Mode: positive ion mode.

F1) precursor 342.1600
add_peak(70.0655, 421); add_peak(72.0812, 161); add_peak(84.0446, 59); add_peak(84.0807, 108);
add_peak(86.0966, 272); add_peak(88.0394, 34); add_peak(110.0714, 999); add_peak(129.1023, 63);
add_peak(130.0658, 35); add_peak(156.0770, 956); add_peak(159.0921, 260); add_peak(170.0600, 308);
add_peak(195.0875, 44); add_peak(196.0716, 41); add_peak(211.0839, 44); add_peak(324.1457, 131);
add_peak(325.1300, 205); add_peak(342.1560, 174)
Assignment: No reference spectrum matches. Formula candidates: C14H24N5O3S+ (80% of fragment height). The first would be C14H23N5O3S as [M+H]+. If C14H24N5O3S+: assigned ions: 196.0716 C8H10N3O3+, 195.0875 C8H11N4O2+, 159.0921 C10H11N2+, 156.0770 C6H10N3O2+, 110.0714 C5H8N3+, 86.0966 C5H12N+, 84.0807 C5H10N+, 84.0446 C4H6NO+, 72.0812 C4H10N+, 70.0655 C4H8N+. RT = 1.0 min

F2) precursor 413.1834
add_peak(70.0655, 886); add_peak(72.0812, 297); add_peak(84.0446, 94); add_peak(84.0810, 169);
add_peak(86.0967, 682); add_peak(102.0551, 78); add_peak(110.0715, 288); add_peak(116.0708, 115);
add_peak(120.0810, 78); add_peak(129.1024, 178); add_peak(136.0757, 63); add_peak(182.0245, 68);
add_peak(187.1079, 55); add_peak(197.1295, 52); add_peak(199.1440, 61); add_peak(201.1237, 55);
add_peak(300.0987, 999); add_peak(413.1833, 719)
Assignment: Ion C16H30N4NaO5S+, likely [M+Na]+ of C16H30N4O5S; structure open. This ion alone may not settle the call. RT = 2.4 min.
Peak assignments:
  m/z 413.1833 C16H30N4NaO5S+ precursor
  m/z 300.0987 C10H19N3NaO4S+
  m/z 201.1237 C9H17N2O3+
  m/z 199.1440 C10H19N2O2+
  m/z 187.1079 C8H15N2O3+
  m/z 136.0757 C8H10NO+
  m/z 120.0810 C8H10N+
  m/z 116.0708 C5H10NO2+
  m/z 110.0715 C5H8N3+
  m/z 102.0551 C4H8NO2+
  m/z 86.0967 C5H12N+
  m/z 84.0810 C5H10N+
  m/z 84.0446 C4H6NO+
  m/z 72.0812 C4H10N+
  m/z 70.0655 C4H8N+

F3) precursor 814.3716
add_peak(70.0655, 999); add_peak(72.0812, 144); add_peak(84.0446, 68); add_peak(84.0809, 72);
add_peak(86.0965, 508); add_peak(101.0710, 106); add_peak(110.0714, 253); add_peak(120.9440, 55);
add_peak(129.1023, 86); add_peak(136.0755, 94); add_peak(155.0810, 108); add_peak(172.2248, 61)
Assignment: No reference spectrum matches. No formula scored well. Fragments with one fitting formula: 110.0714 C5H8N3+, 101.0710 C4H9N2O+, 86.0965 C5H12N+, 84.0809 C5H10N+, 84.0446 C4H6NO+, 72.0812 C4H10N+, 70.0655 C4H8N+. Commonly read as 110.0714 (histidine immonium), 86.0965 (leucine or isoleucine immonium), 70.0655 (proline immonium), though other structures fit. RT = 2.8 min

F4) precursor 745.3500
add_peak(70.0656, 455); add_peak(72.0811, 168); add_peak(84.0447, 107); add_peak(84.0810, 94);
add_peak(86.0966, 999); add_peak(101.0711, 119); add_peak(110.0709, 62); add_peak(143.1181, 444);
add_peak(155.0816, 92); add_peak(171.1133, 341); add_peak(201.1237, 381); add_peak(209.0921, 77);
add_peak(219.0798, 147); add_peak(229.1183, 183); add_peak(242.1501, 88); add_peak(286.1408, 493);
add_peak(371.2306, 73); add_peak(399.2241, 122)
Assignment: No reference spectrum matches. No formula scored well. Fragments with one fitting formula: 171.1133 C8H15N2O2+, 155.0816 C7H11N2O2+, 143.1181 C7H15N2O+, 110.0709 C5H8N3+, 101.0711 C4H9N2O+, 86.0966 C5H12N+, 84.0810 C5H10N+, 84.0447 C4H6NO+, 72.0811 C4H10N+, 70.0656 C4H8N+. Commonly read as 86.0966 (leucine or isoleucine immonium), 70.0656 (proline immonium), though other structures fit. RT = 2.9 min

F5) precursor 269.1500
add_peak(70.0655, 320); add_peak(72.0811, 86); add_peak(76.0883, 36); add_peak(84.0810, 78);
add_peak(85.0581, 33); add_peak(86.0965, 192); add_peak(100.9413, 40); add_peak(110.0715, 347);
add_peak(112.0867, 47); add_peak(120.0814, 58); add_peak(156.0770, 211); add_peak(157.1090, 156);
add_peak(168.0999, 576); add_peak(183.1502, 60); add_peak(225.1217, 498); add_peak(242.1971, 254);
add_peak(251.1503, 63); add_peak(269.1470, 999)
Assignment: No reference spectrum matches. No formula scored well. Precursor loses C3H2O3 to 183.1502. Fragments with one fitting formula: 120.0814 C8H10N+, 112.0867 C5H10N3+, 110.0715 C5H8N3+, 86.0965 C5H12N+, 84.0810 C5H10N+, 72.0811 C4H10N+, 70.0655 C4H8N+. Commonly read as 110.0715 (histidine immonium), 86.0965 (leucine or isoleucine immonium), 70.0655 (proline immonium), though other structures fit. RT = 2.0 min

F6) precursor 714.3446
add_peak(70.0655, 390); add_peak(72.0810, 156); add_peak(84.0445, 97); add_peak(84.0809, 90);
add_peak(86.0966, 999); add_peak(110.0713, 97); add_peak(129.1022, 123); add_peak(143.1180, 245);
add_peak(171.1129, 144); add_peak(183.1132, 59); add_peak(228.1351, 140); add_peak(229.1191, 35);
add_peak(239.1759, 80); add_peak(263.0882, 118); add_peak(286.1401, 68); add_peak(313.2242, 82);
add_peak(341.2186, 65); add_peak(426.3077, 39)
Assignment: Ion C34H48N7O10+, likely [M+H]+ of C34H47N7O10; structure open. A better scan would help confirm this. RT = 3.0 min.
Ranked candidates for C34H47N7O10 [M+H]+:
  CC(C)CC(NC(=O)C(N)C(C)O)C(=O)NC(Cc1ccc(O)cc1)C(=O)NCC(=O)NC(Cc1ccccc1)C(=O)NC(CC(N)=O)C(=O)O (in silico): 0.13
  other: 0.87
Peak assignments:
  m/z 313.2242 C15H29N4O3+
  m/z 286.1401 C12H20N3O5+
  m/z 239.1759 C13H23N2O2+
  m/z 228.1351 C10H18N3O3+
  m/z 183.1132 C9H15N2O2+
  m/z 171.1129 C8H15N2O2+
  m/z 143.1180 C7H15N2O+
  m/z 110.0713 C5H8N3+
  m/z 86.0966 C5H12N+
  m/z 84.0809 C5H10N+
  m/z 84.0445 C4H6NO+
  m/z 72.0810 C4H10N+
  m/z 70.0655 C4H8N+

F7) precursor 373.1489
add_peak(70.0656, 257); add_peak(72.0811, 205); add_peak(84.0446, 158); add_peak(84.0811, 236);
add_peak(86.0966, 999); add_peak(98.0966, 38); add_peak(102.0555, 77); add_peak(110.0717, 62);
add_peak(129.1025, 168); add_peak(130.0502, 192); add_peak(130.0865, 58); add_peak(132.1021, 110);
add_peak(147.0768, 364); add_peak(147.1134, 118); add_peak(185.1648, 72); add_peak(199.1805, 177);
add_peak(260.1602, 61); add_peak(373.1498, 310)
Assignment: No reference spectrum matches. No formula scored well. Fragments with one fitting formula: 147.1134 C6H15N2O2+, 147.0768 C5H11N2O3+, 132.1021 C6H14NO2+, 130.0865 C6H12NO2+, 130.0502 C5H8NO3+, 110.0717 C5H8N3+, 102.0555 C4H8NO2+, 86.0966 C5H12N+, 84.0811 C5H10N+, 84.0446 C4H6NO+, 72.0811 C4H10N+, 70.0656 C4H8N+. Commonly read as 86.0966 (leucine or isoleucine immonium), 84.0811 (lysine or pipecolate immonium), 84.0446 (glutamate or glutamine fragment), though other structures fit. RT = 0.8 min

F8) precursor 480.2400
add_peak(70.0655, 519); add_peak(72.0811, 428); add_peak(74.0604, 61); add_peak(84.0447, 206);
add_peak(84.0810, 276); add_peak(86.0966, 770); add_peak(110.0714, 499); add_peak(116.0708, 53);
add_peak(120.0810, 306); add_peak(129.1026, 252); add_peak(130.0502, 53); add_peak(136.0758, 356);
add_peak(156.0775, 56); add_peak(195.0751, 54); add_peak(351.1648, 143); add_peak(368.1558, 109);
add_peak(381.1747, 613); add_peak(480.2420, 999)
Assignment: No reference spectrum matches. No formula scored well. Fragments with one fitting formula: 136.0758 C8H10NO+, 130.0502 C5H8NO3+, 120.0810 C8H10N+, 116.0708 C5H10NO2+, 110.0714 C5H8N3+, 86.0966 C5H12N+, 84.0810 C5H10N+, 84.0447 C4H6NO+, 74.0604 C3H8NO+, 72.0811 C4H10N+, 70.0655 C4H8N+. Commonly read as 136.0758 (tyrosine immonium), 120.0810 (phenylalanine immonium), 110.0714 (histidine immonium), though other structures fit. RT = 2.2 min

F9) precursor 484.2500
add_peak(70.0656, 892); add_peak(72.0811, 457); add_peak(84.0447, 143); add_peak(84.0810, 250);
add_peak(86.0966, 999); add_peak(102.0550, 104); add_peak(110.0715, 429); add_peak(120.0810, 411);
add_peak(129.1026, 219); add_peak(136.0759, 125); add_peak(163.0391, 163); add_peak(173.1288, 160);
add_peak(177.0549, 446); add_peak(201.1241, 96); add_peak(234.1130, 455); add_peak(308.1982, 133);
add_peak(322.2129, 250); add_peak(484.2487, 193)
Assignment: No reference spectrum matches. Formula candidates: C19H38N3O11+ (100% of fragment height). If C19H38N3O11+: fragments: 322.2129 C17H28N3O3+, 308.1982 C16H26N3O3+, 234.1130 C13H16NO3+, 201.1241 C9H17N2O3+, 177.0549 C10H9O3+, 173.1288 C8H17N2O2+, 163.0391 C9H7O3+, 136.0759 C8H10NO+, 120.0810 C8H10N+, 110.0715 C5H8N3+, 102.0550 C4H8NO2+, 86.0966 C5H12N+, 84.0810 C5H10N+, 84.0447 C4H6NO+, 72.0811 C4H10N+, 70.0656 C4H8N+. RT = 2.8 min

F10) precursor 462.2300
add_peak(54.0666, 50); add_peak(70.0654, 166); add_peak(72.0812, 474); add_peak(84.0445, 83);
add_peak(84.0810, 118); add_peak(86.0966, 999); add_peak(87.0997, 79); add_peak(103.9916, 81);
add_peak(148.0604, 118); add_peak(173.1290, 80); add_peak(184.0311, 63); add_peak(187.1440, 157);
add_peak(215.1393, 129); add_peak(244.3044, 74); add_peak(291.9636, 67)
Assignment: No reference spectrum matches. No formula scored well. Fragments with one fitting formula: 173.1290 C8H17N2O2+, 86.0966 C5H12N+, 84.0810 C5H10N+, 84.0445 C4H6NO+, 72.0812 C4H10N+, 70.0654 C4H8N+. Commonly read as 86.0966 (leucine or isoleucine immonium), 70.0654 (proline immonium), though other structures fit. RT = 1.5 min

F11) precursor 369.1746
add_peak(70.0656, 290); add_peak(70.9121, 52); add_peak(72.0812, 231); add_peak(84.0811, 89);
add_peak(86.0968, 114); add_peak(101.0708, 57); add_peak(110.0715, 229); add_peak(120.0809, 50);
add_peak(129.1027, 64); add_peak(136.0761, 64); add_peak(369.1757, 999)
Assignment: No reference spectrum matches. Formula candidates: C20H25N4OS+ (93% of fragment height). The first would be C20H24N4OS as [M+H]+. If C20H25N4OS+: fragment formulas: 136.0761 C8H10NO+, 120.0809 C8H10N+, 110.0715 C5H8N3+, 101.0708 C4H9N2O+, 86.0968 C5H12N+, 84.0811 C5H10N+, 72.0812 C4H10N+, 70.0656 C4H8N+. RT = 1.6 min

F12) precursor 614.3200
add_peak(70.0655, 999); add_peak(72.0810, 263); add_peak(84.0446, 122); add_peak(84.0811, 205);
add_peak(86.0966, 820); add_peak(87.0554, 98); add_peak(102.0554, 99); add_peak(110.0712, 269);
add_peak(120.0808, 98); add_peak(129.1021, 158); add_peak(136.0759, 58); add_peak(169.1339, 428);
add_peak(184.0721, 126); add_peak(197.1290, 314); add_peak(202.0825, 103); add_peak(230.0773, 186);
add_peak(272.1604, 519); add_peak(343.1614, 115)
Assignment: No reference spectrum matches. No formula scored well. Fragments with one fitting formula: 169.1339 C9H17N2O+, 136.0759 C8H10NO+, 120.0808 C8H10N+, 110.0712 C5H8N3+, 102.0554 C4H8NO2+, 87.0554 C3H7N2O+, 86.0966 C5H12N+, 84.0811 C5H10N+, 84.0446 C4H6NO+, 72.0810 C4H10N+, 70.0655 C4H8N+. Commonly read as 110.0712 (histidine immonium), 84.0811 (lysine or pipecolate immonium), 70.0655 (proline immonium), though other structures fit. RT = 2.5 min

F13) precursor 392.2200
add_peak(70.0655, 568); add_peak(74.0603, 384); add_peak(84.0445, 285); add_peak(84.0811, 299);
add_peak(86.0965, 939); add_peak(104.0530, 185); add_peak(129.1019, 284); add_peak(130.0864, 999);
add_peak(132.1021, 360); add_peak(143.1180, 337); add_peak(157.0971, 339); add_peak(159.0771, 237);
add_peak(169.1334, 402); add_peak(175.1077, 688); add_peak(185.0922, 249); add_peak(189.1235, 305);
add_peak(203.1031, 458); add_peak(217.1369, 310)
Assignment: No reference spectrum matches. No formula scored well. Fragments with one fitting formula: 159.0771 C6H11N2O3+, 157.0971 C7H13N2O2+, 143.1180 C7H15N2O+, 132.1021 C6H14NO2+, 130.0864 C6H12NO2+, 86.0965 C5H12N+, 84.0811 C5H10N+, 84.0445 C4H6NO+, 74.0603 C3H8NO+, 70.0655 C4H8N+. Commonly read as 86.0965 (leucine or isoleucine immonium), 84.0811 (lysine or pipecolate immonium), 84.0445 (glutamate or glutamine fragment), though other structures fit. RT = 0.9 min

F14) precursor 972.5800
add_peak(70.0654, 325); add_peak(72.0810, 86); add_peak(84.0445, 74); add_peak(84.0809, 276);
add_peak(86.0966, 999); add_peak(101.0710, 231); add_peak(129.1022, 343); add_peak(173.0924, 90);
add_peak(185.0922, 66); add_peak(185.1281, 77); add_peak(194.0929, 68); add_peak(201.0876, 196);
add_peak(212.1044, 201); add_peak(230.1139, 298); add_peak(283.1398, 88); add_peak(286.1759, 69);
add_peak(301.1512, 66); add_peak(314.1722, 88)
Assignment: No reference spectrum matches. No formula scored well. Fragments with one fitting formula: 173.0924 C7H13N2O3+, 101.0710 C4H9N2O+, 86.0966 C5H12N+, 84.0809 C5H10N+, 84.0445 C4H6NO+, 72.0810 C4H10N+, 70.0654 C4H8N+. Commonly read as 86.0966 (leucine or isoleucine immonium), 84.0809 (lysine or pipecolate immonium), 70.0654 (proline immonium), though other structures fit. RT = 3.1 min

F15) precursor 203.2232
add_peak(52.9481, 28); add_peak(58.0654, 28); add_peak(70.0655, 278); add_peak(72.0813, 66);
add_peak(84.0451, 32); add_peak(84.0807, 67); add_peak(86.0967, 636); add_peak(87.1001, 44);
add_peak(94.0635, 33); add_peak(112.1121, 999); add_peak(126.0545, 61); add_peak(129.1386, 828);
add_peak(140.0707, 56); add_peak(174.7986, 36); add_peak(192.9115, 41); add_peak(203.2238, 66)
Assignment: Likely Spermine, NCCCNCCCCNCCCN (C10H26N4, [M+H]+). RT = 1.4 min.
Ranked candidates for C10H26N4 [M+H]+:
  Spermine, NCCCNCCCCNCCCN: 0.90
  other: 0.10
Peak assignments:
  m/z 203.2238 C10H27N4+ precursor
  m/z 129.1386 C7H17N2+ (C3H10N2 lost)
  m/z 86.0967 C5H12N+
  m/z 84.0807 C5H10N+
  m/z 72.0813 C4H10N+
  m/z 70.0655 C4H8N+

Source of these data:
Organism or sample type: Mus musculus
Acquired on: Q Exactive
Sample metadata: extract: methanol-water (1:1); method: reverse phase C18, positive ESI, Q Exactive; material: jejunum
Project: ABX 3D Mouse Plates 1-16
Keywords: 3DMouse
